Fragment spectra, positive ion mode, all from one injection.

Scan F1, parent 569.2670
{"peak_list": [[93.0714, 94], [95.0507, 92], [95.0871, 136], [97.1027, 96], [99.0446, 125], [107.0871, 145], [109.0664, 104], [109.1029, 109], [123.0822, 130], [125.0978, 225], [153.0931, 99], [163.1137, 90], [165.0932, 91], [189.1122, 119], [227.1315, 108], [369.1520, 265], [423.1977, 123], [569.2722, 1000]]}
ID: By mass alone: 99.0446 C5H7O2+. No confident formula. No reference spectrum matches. Retention 4.5 min.

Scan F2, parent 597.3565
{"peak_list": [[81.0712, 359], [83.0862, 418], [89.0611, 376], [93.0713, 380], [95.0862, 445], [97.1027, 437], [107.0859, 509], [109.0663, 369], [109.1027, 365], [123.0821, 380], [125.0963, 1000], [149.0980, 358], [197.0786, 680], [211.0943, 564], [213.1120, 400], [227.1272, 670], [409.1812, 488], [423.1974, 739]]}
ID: By mass alone: 107.0859 C8H11+, 95.0862 C7H11+, 83.0862 C6H11+. No confident formula. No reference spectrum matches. Retention 4.6 min.

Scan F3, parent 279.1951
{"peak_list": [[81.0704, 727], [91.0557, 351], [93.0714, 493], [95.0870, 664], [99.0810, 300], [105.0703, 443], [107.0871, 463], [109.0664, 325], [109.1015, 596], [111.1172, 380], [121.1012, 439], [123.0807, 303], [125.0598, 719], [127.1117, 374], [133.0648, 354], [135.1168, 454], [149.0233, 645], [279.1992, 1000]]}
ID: By mass alone: 135.1168 C10H15+, 125.0598 C7H9O2+, 111.1172 C8H15+, 109.1015 C8H13+, 105.0703 C8H9+, 99.0810 C6H11O+, 81.0704 C6H9+. No confident formula. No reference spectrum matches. Retention 4.6 min.

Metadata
Source given for the study: environmental samples
Acquired on: Q-Exactive
Preparation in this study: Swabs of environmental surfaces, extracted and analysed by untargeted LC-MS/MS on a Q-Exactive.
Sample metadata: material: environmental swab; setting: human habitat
Title: MS Human Habitat Group 2
